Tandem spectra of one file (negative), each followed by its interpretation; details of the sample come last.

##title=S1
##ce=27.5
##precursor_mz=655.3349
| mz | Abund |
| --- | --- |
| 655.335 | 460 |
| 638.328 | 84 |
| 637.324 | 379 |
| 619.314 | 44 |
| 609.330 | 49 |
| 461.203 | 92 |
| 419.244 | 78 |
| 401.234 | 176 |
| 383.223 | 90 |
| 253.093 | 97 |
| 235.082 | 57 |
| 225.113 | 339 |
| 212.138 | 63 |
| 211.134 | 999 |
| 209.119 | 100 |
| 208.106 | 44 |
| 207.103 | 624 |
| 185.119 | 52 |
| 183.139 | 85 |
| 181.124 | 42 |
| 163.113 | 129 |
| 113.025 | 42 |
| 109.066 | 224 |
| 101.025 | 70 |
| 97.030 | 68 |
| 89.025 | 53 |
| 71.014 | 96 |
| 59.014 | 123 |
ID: Ion C33H51O13-, likely [M-H]- of C33H52O13; structure open.
Peak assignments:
  59.014 C2H3O2-
  71.014 C3H3O2-
  89.025 C3H5O3-
  97.030 C5H5O2-
  101.025 C4H5O3-
  109.066 C7H9O-
  113.025 C5H5O3-
  163.113 C11H15O-
  181.124 C11H17O2-
  183.139 C11H19O2-
  185.119 C10H17O3-
  207.103 C12H15O3-
  209.119 C12H17O3-
  211.134 C12H19O3-
  225.113 C12H17O4-
  235.082 C9H15O7-
  253.093 C9H17O8-
  383.223 C24H31O4-
  401.234 C24H33O5-
  419.244 C24H35O6-
  461.203 C21H33O11-
  609.330 C32H49O11-
  619.314 C33H47O11-
  637.324 C33H49O12-
  655.335 C33H51O13- (precursor)

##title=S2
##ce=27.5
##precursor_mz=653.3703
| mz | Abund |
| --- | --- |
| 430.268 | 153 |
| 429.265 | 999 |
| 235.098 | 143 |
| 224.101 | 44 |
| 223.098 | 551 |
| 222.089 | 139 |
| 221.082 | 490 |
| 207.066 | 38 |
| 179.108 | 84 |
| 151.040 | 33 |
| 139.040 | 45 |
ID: Formula candidates: C39H49N4O5-, score 0.09.

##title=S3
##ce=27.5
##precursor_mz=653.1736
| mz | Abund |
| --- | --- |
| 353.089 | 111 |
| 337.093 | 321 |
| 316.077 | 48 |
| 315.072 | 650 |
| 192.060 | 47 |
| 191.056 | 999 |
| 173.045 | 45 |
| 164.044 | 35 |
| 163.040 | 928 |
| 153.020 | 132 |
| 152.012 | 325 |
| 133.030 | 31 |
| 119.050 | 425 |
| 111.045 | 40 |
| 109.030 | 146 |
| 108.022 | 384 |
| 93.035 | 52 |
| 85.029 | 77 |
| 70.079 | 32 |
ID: Tentative composition C29H33O17-.
Peak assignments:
  85.029 C4H5O2-
  93.035 C6H5O-
  108.022 C6H4O2-•
  109.030 C6H5O2-
  111.045 C6H7O2-
  119.050 C8H7O-
  152.012 C7H4O4-•
  153.020 C7H5O4-
  163.040 C9H7O3-
  173.045 C7H9O5-
  191.056 C7H11O6-
  315.072 C13H15O9-
  337.093 C16H17O8-
  353.089 C16H17O9-

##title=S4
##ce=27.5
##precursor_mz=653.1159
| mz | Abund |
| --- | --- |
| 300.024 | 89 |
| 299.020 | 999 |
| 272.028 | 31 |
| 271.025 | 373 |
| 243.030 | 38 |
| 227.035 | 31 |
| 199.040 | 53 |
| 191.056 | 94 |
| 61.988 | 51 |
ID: Formula candidates: C19H29N2O23-, score 0.39.

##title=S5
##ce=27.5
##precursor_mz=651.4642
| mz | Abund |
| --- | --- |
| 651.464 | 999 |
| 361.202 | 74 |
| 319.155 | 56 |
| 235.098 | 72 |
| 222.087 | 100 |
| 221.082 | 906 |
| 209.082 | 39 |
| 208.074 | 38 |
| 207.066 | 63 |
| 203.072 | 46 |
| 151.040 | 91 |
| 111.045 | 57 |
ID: Formula candidates: C41H63O6-, score 0.21. Fragments with one fitting formula: 111.045 C6H7O2-.

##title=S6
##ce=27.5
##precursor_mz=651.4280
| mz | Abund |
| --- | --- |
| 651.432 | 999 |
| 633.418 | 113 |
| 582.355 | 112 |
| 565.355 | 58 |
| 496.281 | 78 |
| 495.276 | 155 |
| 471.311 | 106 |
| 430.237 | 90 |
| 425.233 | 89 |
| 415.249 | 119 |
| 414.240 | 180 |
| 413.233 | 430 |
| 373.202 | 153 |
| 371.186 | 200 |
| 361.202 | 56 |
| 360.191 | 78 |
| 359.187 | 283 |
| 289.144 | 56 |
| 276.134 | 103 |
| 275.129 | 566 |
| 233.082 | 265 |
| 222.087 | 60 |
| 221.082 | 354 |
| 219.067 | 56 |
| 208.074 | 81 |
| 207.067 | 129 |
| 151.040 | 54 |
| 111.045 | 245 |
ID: Formula candidates: C40H59O7-, score 0.69. If right, neutral C40H60O7, [M-H]-. Assuming C40H59O7-: peaks explained: 633.418 C40H57O6-, 565.355 C35H49O6-, 495.276 C30H39O6-, 471.311 C29H43O5-, 425.233 C26H33O5-, 415.249 C25H35O5-, 413.233 C25H33O5-, 373.202 C22H29O5-, 371.186 C22H27O5-, 361.202 C21H29O5-, 359.187 C21H27O5-, 289.144 C17H21O4-, 275.129 C16H19O4-, 233.082 C13H13O4-, 221.082 C12H13O4-, 219.067 C12H11O4-, 207.067 C11H11O4-, 151.040 C8H7O3-, 111.045 C6H7O2-. Losses from the precursor: H2O to 633.418.

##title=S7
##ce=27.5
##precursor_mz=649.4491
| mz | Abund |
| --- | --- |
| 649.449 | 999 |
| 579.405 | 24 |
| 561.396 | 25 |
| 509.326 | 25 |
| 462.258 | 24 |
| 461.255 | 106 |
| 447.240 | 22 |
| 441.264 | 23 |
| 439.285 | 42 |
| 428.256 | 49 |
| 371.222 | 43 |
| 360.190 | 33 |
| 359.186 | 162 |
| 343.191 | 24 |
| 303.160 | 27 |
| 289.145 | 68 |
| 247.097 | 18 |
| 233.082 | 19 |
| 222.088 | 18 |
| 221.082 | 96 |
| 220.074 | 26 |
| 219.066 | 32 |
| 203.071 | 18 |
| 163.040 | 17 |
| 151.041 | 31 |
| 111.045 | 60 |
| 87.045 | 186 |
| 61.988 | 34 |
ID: Fragments with one fitting formula: 111.045 C6H7O2-, 87.045 C4H7O2-.

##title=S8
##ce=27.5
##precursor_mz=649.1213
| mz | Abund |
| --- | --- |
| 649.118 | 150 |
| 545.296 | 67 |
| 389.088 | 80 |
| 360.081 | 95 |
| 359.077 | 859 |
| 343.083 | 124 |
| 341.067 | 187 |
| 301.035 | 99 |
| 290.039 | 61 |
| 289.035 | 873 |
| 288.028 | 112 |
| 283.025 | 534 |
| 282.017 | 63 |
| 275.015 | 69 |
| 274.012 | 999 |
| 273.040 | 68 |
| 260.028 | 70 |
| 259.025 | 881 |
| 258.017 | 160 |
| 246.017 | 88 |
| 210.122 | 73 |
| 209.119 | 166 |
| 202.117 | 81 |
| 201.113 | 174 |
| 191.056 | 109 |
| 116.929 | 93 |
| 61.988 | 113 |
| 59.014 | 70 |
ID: Formula candidates: C20H29N2O22-, score 0.20. Fragments with one fitting formula: 59.014 C2H3O2-.

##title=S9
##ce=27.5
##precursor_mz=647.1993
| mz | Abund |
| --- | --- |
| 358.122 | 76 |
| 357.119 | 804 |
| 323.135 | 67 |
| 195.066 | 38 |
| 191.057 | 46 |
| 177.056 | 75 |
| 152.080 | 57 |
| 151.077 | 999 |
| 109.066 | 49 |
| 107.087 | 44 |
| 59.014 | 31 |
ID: Formula candidates: C31H35O15-, score 0.51. If right, neutral C31H36O15, [M-H]-. Assuming C31H35O15-: fragment formulas: 357.119 C16H21O9-, 323.135 C13H23O9-, 191.057 C7H11O6-, 177.056 C10H9O3-, 151.077 C9H11O2-, 109.066 C7H9O-, 107.087 C8H11-.

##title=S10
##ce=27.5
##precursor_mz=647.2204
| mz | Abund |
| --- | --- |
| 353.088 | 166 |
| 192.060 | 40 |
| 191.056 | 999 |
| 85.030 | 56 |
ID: Ion C28H39O17-, likely [M-H]- of C28H40O17; structure open.
Peak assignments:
  85.030 C4H5O2-
  191.056 C7H11O6-
  353.088 C16H17O9-

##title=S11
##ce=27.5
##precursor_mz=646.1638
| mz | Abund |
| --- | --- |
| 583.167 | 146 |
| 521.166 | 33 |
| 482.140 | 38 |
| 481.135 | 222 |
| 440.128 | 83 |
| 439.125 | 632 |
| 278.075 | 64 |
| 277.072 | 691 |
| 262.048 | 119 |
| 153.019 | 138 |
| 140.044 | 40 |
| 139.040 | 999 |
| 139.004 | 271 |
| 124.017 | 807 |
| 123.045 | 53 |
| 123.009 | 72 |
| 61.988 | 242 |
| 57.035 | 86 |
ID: Fragments with one fitting formula: 139.040 C7H7O3-, 123.045 C7H7O2-, 57.035 C3H5O-.

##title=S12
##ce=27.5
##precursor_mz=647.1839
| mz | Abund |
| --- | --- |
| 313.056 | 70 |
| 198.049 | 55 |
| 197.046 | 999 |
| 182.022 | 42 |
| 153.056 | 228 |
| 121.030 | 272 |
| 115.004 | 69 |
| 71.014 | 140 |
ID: Fragments with one fitting formula: 153.056 C8H9O3-, 115.004 C4H3O4-, 71.014 C3H3O2-.

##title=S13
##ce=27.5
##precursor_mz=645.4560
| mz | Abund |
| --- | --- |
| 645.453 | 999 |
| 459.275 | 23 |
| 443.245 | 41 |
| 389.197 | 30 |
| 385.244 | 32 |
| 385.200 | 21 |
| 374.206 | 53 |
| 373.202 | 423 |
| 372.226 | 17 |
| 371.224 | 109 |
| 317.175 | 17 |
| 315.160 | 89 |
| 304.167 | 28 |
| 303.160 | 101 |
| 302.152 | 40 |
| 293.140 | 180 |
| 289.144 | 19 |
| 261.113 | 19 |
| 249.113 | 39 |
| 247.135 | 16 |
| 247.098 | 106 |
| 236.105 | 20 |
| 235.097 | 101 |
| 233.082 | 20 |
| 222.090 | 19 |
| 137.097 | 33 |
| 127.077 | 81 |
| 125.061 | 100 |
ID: Fragments with one fitting formula: 137.097 C9H13O-, 127.077 C7H11O2-, 125.061 C7H9O2-.

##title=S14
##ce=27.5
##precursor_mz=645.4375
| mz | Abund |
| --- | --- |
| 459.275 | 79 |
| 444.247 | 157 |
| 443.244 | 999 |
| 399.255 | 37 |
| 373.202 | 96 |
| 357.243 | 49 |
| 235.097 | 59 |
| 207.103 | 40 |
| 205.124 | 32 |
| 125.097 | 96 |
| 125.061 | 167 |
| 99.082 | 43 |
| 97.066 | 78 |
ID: Tentative composition C38H61O8-.
Peak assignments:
  97.066 C6H9O-
  99.082 C6H11O-
  125.061 C7H9O2-
  125.097 C8H13O-
  207.103 C12H15O3-
  235.097 C13H15O4-
  357.243 C23H33O3-
  373.202 C22H29O5-
  443.244 C26H35O6-
  459.275 C27H39O6-

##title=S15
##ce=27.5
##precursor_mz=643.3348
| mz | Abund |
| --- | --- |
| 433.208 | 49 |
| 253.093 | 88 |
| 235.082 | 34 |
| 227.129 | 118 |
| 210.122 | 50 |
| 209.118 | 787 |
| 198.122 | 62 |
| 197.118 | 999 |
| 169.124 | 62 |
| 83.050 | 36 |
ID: Ion C32H51O13-, likely [M-H]- of C32H52O13; structure open.
Peak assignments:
  169.124 C10H17O2-
  197.118 C11H17O3-
  209.118 C12H17O3-
  227.129 C12H19O4-
  253.093 C9H17O8-
  433.208 C20H33O10-

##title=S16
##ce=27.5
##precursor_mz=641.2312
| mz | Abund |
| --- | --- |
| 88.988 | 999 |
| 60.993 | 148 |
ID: Formula candidates: C27H37N4O14-, score 0.33.

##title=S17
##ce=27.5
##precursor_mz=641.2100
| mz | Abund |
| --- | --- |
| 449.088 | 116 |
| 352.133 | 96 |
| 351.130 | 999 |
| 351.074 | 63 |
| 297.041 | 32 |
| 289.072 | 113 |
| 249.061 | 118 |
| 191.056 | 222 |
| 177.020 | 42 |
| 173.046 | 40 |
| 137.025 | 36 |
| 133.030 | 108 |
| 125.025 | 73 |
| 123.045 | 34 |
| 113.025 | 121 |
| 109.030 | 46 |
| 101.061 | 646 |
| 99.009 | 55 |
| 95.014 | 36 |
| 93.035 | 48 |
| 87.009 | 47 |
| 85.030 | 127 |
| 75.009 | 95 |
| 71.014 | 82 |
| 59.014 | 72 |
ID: Tentative composition C29H37O16-.
Peak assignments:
  59.014 C2H3O2-
  71.014 C3H3O2-
  75.009 C2H3O3-
  85.030 C4H5O2-
  87.009 C3H3O3-
  93.035 C6H5O-
  99.009 C4H3O3-
  101.061 C5H9O2-
  109.030 C6H5O2-
  113.025 C5H5O3-
  125.025 C6H5O3-
  133.030 C8H5O2-
  173.046 C7H9O5-
  177.020 C9H5O4-
  191.056 C7H11O6-
  249.061 C9H13O8-
  289.072 C15H13O6-
  351.130 C14H23O10-

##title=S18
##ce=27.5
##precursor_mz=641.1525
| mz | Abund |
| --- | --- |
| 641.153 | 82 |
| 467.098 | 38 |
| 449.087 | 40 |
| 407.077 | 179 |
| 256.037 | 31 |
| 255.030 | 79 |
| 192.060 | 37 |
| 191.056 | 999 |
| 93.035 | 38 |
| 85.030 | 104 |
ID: Formula candidates: C31H29O15-, score 0.48. Fragments with one fitting formula: 85.030 C4H5O2-.

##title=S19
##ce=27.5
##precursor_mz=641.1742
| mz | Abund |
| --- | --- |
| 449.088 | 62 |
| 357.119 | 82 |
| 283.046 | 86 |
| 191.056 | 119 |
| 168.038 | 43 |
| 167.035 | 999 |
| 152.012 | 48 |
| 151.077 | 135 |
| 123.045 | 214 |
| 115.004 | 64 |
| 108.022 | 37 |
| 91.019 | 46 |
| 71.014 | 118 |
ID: Tentative composition C28H33O17-.
Peak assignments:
  71.014 C3H3O2-
  115.004 C4H3O4-
  123.045 C7H7O2-
  151.077 C9H11O2-
  167.035 C8H7O4-
  191.056 C7H11O6-
  283.046 C12H11O8-
  357.119 C16H21O9-
Chance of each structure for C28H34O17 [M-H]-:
  COc1ccc(C(=O)OCC2OC(OC3OC(COC(=O)c4ccc(OC)cc4O)C(O)C(O)C3O)C(O)C(O)C2O)c(O)c1: 0.11
  COc1cc(C(=O)O)ccc1OC1OC(CO)C(O)C(O)C1OC1OCC(O)(COC(=O)c2cc(OC)c(O)c(OC)c2)C1O: 0.03
  none of these: 0.86

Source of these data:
Organism listed for the study: Hypericum longistylum
Instrument: Q Exactive
Project: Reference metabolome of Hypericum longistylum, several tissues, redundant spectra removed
